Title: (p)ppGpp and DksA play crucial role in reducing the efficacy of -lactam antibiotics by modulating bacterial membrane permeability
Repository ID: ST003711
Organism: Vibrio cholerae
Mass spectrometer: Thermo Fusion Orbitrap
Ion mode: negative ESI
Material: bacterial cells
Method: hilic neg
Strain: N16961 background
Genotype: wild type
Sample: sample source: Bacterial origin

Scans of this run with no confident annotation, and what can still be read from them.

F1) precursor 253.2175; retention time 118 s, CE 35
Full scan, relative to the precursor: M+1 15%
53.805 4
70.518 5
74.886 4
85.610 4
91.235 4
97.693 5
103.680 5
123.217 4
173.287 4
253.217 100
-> Ion formula probably C16H29O2-. A better scan would help confirm this.

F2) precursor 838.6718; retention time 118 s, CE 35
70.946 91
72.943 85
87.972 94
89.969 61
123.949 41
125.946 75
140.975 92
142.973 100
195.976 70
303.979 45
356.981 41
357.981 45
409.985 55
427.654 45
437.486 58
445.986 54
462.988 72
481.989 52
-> Reads as multiply charged ion. This ion alone may not settle the call. The spectrum may be mixed.

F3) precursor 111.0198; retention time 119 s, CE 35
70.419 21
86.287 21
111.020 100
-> The ion is C4H3N2O2-. A better scan would help confirm this. The spectrum may be mixed.

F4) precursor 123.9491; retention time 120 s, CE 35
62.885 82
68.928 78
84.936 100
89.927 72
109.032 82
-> Reads as inorganic or metal-containing ion.

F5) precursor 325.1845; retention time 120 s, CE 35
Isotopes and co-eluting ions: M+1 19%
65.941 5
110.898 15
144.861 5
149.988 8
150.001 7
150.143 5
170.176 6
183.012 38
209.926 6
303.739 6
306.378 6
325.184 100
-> The ion is C18H29O3S-. A better scan would help confirm this.

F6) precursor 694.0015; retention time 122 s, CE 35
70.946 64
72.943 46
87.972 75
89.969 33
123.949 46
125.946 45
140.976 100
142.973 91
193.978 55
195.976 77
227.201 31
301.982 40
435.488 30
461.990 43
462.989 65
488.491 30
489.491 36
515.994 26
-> Reads as inorganic or metal-containing ion. The spectrum may be mixed.

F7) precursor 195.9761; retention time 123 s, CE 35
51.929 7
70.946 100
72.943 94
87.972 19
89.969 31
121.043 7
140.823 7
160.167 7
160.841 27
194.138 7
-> Reads as inorganic or metal-containing ion.

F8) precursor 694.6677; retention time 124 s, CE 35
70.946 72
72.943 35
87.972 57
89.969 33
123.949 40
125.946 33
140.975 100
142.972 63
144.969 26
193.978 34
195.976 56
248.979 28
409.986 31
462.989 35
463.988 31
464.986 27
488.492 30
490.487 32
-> Reads as inorganic or metal-containing ion. The spectrum may be mixed.

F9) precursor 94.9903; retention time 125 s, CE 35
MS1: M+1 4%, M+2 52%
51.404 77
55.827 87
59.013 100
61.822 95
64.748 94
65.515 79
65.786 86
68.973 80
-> The ion is C2H4ClO2-. A better scan would help confirm this. Some main peaks are unassigned, so the spectrum may be mixed.

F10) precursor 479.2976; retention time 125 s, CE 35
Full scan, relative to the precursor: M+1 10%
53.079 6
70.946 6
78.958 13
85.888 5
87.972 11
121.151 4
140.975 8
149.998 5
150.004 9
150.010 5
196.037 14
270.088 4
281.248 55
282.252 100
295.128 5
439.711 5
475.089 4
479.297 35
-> The ion is C23H45NO7P-. The selected precursor is its M+1 isotope peak.

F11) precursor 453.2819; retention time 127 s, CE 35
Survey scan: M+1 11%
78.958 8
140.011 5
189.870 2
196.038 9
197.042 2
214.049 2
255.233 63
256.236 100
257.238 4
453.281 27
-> The ion is C21H43NO7P-. The selected precursor is its M+1 isotope peak.

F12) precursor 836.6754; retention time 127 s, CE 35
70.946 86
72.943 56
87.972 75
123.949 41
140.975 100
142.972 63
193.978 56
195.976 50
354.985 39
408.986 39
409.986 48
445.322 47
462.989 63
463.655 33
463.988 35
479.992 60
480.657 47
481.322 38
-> Reads as multiply charged ion. This ion alone may not settle the call. The spectrum may be mixed.

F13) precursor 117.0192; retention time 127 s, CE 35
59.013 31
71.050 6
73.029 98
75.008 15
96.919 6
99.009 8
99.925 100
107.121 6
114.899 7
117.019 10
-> [M-H]- of C4H6O4; best candidate, uncertain: Succinic acid, O=C(O)CCC(=O)O. The spectrum may be mixed.
Candidates for C4H6O4 [M-H]-, with the chance of each: Succinic acid, O=C(O)CCC(=O)O (0.63) | none of these (0.37)
Annotated peaks: 59.013: C2H3O2- loss of C2H2O2 | 73.029: C3H5O2- loss of CO2 | 75.008: C2H3O3- loss of C2H2O | 99.009: C4H3O3- loss of H2O | 117.019: C4H5O4- precursor

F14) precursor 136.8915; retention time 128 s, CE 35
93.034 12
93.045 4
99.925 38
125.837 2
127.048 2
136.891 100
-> Reads as inorganic or metal-containing ion. A better scan would help confirm this.

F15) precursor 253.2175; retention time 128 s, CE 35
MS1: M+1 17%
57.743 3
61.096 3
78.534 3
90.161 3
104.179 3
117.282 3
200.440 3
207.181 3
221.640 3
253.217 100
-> Ion formula probably C16H29O2-. A better scan would help confirm this.

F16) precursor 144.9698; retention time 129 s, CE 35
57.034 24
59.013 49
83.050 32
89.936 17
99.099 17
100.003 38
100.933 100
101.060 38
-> Reads as inorganic or metal-containing ion. A better scan would help confirm this. The spectrum may be mixed.

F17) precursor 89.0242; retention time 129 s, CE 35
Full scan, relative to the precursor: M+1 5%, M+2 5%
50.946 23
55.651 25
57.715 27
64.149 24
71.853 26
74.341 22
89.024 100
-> Ion formula probably C3H5O3-. May be an in-source fragment. Some main peaks are unassigned, so the spectrum may be mixed.

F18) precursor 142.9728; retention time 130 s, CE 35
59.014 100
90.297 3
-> Reads as inorganic or metal-containing ion. A better scan would help confirm this. The spectrum may be mixed.

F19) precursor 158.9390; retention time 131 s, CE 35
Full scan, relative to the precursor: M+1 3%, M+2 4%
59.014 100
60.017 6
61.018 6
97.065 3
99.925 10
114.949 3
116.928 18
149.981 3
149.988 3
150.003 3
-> Reads as inorganic or metal-containing ion. A better scan would help confirm this.

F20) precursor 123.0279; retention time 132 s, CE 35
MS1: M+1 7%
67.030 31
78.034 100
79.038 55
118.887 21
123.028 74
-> Ion formula probably C6H4NO2-. The selected precursor is its M+1 isotope peak.

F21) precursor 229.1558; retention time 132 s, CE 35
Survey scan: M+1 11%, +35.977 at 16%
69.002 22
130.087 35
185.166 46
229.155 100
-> C11H21N2O3-; most likely C11H22N2O3 as [M-H]-. No structure assigned. Class: Carboxylic acids and derivatives.
Candidates for C11H22N2O3 [M-H]-, with the chance of each: Valylleucine, CC(C)CC(NC(=O)C(N)C(C)C)C(=O)O (0.28) | 2-(5-aminopentanoylamino)-4-methylpentanoic acid, CC(C)CC(NC(=O)CCCCN)C(=O)O (0.22) | none of these (0.50)
Annotated peaks: 130.087: C6H12NO2- loss of C5H9NO | 185.166: C10H21N2O- loss of CO2 | 229.155: C11H21N2O3- precursor

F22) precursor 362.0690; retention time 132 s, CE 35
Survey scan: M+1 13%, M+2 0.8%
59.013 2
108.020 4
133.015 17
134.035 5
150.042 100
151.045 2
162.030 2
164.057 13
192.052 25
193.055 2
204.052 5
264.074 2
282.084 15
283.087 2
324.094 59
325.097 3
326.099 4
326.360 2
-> C12H15ClN5O6-; most likely C12H15N5O6 as [M+Cl]-. No structure assigned. The selected precursor is its M+2 isotope peak.

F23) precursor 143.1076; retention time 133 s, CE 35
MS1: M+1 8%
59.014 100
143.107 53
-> C8H15O2-; most likely C8H16O2 as [M-H]-. No structure assigned. A better scan would help confirm this.
Candidates for C8H16O2 [M-H]-, with the chance of each: Hexyl acetate, CCCCCCOC(C)=O (0.22) | none of these (0.78)
Annotated peaks: 59.014: C2H3O2- loss of C6H12 | 143.107: C8H15O2- precursor

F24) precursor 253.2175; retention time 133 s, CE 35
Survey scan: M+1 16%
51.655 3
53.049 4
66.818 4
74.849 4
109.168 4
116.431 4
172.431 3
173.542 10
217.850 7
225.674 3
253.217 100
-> Ion formula probably C16H29O2-. A better scan would help confirm this.

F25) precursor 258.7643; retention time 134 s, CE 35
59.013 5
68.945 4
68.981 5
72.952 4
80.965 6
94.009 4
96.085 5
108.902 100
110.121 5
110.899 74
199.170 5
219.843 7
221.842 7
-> Reads as inorganic or metal-containing ion. The spectrum may be mixed.
